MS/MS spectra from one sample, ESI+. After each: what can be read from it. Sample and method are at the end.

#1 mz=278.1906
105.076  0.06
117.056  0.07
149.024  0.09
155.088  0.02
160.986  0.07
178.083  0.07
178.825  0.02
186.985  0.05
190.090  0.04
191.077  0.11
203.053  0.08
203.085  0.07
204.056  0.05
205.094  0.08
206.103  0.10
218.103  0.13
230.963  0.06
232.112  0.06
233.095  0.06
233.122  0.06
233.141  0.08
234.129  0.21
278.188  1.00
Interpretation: The ion is C20H24N+. This scan alone may not settle the call. Retention time: 252 s.

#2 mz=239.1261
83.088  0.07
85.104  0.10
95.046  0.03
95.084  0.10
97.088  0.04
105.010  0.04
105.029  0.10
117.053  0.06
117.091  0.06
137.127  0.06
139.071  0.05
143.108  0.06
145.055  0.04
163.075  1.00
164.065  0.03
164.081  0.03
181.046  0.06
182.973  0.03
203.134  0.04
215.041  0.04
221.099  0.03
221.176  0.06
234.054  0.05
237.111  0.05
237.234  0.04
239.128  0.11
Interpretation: Best ion formula, uncertain: C13H19O4+. Retention time: 180 s.
Ranked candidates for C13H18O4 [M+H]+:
- 1-(2-hydroxypropoxy)propan-2-yl benzoate, CC(O)COCC(C)OC(=O)c1ccccc1, p=0.09
- 1-(1-hydroxypropan-2-yloxy)propan-2-yl benzoate, CC(CO)OCC(C)OC(=O)c1ccccc1, p=0.07
- other, p=0.84
Annotated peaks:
- m/z 239.128 precursor
- m/z 163.075 C10H11O2+ loss of C3H8O2
- m/z 143.108 C8H15O2+ loss of C5H4O2
- m/z 117.091 C6H13O2+ loss of C7H6O2
- m/z 117.053 C5H9O3+ loss of C8H10O

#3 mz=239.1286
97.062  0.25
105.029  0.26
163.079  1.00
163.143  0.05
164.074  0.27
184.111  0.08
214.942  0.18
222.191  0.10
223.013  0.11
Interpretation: Best ion formula, uncertain: C13H19O4+. This scan alone may not settle the call. Much of the strong signal is not assigned to this ion. Retention time: 127 s.

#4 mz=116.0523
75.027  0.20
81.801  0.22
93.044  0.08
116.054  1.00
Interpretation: The ion is C5H10NS+. Retention time: 161 s.

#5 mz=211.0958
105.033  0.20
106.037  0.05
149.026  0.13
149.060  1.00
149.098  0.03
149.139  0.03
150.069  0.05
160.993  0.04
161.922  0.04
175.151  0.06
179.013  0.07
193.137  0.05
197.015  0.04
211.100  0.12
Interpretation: [M+H]+ of C11H14O4, probably 2-(2-Hydroxyethoxy)ethyl benzoate, O=C(OCCOCCO)c1ccccc1. Likely class: Benzene and substituted derivatives. This scan alone may not settle the call. Retention time: 190 s.
Ranked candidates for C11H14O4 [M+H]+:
- 2-(2-Hydroxyethoxy)ethyl benzoate, O=C(OCCOCCO)c1ccccc1, p=0.77
- other, p=0.23
Annotated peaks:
- m/z 149.060 C9H9O2+ loss of C2H6O2
- m/z 105.033 C7H5O+ benzoyl

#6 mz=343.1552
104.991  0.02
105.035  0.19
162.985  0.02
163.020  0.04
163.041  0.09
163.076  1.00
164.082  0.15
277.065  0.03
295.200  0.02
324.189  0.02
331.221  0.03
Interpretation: Likely Di(propylene glycol) dibenzoate, CC(COCC(C)OC(=O)c1ccccc1)OC(=O)c1ccccc1 or a close isomer (C20H22O5, [M+H]+). This scan alone may not settle the call. Retention time: 153 s.
Ranked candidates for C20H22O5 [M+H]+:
- Di(propylene glycol) dibenzoate, CC(COCC(C)OC(=O)c1ccccc1)OC(=O)c1ccccc1, p=0.42
- 2-(2-benzoyloxypropoxy)propyl benzoate, CC(COC(=O)c1ccccc1)OCC(C)OC(=O)c1ccccc1, p=0.04
- other, p=0.54
Annotated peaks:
- m/z 163.076 C10H11O2+ loss of C10H12O3
- m/z 163.041 C9H7O3+ loss of C11H16O2

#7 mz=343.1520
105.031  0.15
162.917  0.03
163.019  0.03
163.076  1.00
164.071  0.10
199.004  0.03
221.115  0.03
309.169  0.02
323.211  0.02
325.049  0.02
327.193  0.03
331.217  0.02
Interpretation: Tentatively Di(propylene glycol) dibenzoate, CC(COCC(C)OC(=O)c1ccccc1)OC(=O)c1ccccc1 (C20H22O5, [M+H]+). This scan alone may not settle the call. Retention time: 251 s.
Ranked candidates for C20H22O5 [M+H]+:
- Di(propylene glycol) dibenzoate, CC(COCC(C)OC(=O)c1ccccc1)OC(=O)c1ccccc1, p=0.56
- 2-(2-benzoyloxypropoxy)propyl benzoate, CC(COC(=O)c1ccccc1)OCC(C)OC(=O)c1ccccc1, p=0.05
- 3-(2-benzoyloxypropoxy)propyl benzoate, CC(COCCCOC(=O)c1ccccc1)OC(=O)c1ccccc1, p=0.03
- other, p=0.36
Annotated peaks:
- m/z 163.076 C10H11O2+ loss of C10H12O3

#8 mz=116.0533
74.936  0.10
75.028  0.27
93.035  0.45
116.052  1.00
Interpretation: The ion is C5H10NS+. This scan alone may not settle the call. Retention time: 161 s.

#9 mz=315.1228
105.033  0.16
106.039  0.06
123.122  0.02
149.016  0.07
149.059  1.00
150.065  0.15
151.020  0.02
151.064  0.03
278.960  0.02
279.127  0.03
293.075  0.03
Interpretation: [M+H]+ of C18H18O5, probably Diethylene glycol dibenzoate, O=C(OCCOCCOC(=O)c1ccccc1)c1ccccc1. Retention time: 154 s.
Ranked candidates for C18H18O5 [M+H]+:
- Diethylene glycol dibenzoate, O=C(OCCOCCOC(=O)c1ccccc1)c1ccccc1, p=0.88
- other, p=0.12
Annotated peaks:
- m/z 149.059 C9H9O2+ loss of C9H10O3
- m/z 105.033 C7H5O+ benzoyl

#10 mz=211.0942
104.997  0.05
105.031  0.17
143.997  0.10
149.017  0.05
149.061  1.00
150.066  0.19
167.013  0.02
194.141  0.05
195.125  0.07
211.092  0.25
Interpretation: [M+H]+ of C11H14O4, probably 2-(2-Hydroxyethoxy)ethyl benzoate, O=C(OCCOCCO)c1ccccc1. Likely class: Benzene and substituted derivatives. This scan alone may not settle the call. Retention time: 155 s.
Ranked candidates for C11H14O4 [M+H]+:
- 2-(2-Hydroxyethoxy)ethyl benzoate, O=C(OCCOCCO)c1ccccc1, p=0.77
- other, p=0.23
Annotated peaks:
- m/z 149.061 C9H9O2+ loss of C2H6O2

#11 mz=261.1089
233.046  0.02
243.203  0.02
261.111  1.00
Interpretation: Best ion formula, uncertain: C13H18NaO4+. Another ion of the same compound would help confirm this. Retention time: 150 s.

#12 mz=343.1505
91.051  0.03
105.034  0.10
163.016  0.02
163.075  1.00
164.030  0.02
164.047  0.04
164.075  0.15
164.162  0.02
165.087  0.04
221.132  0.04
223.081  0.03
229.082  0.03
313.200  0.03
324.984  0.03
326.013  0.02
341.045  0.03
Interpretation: [M+H]+ of C20H22O5; a weak lead is Di(propylene glycol) dibenzoate, CC(COCC(C)OC(=O)c1ccccc1)OC(=O)c1ccccc1 or something close to it. This scan alone may not settle the call. Retention time: 186 s.
Ranked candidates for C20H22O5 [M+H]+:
- Di(propylene glycol) dibenzoate, CC(COCC(C)OC(=O)c1ccccc1)OC(=O)c1ccccc1, p=0.47
- 2-(2-benzoyloxypropoxy)propyl benzoate, CC(COC(=O)c1ccccc1)OCC(C)OC(=O)c1ccccc1, p=0.07
- 3-(3-benzoyloxypropoxy)propyl benzoate, O=C(OCCCOCCCOC(=O)c1ccccc1)c1ccccc1, p=0.05
- other, p=0.41
Annotated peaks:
- m/z 163.075 C10H11O2+ loss of C10H12O3
- m/z 105.034 C7H5O+

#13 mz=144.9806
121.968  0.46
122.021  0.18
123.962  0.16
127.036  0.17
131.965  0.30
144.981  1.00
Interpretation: Reads as iron adduct ion (FeC3H7NO2+). This scan alone may not settle the call. Retention time: 159 s.

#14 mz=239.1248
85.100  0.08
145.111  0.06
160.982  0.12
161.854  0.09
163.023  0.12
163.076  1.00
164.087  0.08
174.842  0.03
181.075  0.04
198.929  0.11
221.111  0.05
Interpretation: C13H19O4+; most likely C13H18O4 as [M+H]+. No structure assigned. Likely class: Benzene and substituted derivatives. This scan alone may not settle the call. Retention time: 148 s.
Ranked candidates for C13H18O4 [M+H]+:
- 1-(2-hydroxypropoxy)propan-2-yl benzoate, CC(O)COCC(C)OC(=O)c1ccccc1, p=0.29
- 1-(1-hydroxypropan-2-yloxy)propan-2-yl benzoate, CC(CO)OCC(C)OC(=O)c1ccccc1, p=0.06
- other, p=0.65
Annotated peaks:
- m/z 163.076 C10H11O2+ loss of C3H8O2
- m/z 85.100 C6H13+ loss of C7H6O4

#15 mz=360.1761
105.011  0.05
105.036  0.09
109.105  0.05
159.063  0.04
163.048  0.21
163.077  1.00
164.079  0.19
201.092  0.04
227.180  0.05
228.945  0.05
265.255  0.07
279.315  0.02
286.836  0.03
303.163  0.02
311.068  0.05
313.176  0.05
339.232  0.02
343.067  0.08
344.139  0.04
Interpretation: Best ion formula, uncertain: C20H26NO5+. This scan alone may not settle the call. Retention time: 168 s.
Annotated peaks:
- m/z 227.180 C17H23+ loss of C3H3NO5
- m/z 201.092 C13H13O2+ loss of C7H13NO3
- m/z 163.077 C10H11O2+ loss of C10H15NO3
- m/z 159.063 C7H11O4+

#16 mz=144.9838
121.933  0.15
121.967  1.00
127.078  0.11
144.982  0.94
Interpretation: Best ion formula, uncertain: C5H2N2NaS+. This scan alone may not settle the call. Retention time: 190 s.

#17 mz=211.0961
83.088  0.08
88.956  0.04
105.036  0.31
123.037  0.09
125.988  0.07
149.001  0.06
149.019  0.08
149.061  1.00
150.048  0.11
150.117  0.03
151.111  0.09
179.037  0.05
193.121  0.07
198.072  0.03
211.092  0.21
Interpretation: [M+H]+ of C11H14O4, probably 2-(2-Hydroxyethoxy)ethyl benzoate, O=C(OCCOCCO)c1ccccc1. Likely class: Benzene and substituted derivatives. This scan alone may not settle the call. Retention time: 252 s.
Ranked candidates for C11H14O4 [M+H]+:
- 2-(2-Hydroxyethoxy)ethyl benzoate, O=C(OCCOCCO)c1ccccc1, p=0.77
- other, p=0.23
Annotated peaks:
- m/z 149.061 C9H9O2+ loss of C2H6O2

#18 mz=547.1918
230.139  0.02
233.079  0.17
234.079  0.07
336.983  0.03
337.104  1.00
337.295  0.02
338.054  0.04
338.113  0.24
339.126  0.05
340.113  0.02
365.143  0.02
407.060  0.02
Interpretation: Ranked ion formulas (unconfirmed): C26H31N2O11+ (89% of fragment height). Retention time: 254 s.

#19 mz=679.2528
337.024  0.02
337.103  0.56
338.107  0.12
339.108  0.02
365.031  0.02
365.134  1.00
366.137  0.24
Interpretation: Ranked ion formulas (unconfirmed): C33H43O15+ (100% of fragment height); C40H39O10+ (100% of fragment height). Retention time: 182 s.

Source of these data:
Acquired on: maXis
Sample: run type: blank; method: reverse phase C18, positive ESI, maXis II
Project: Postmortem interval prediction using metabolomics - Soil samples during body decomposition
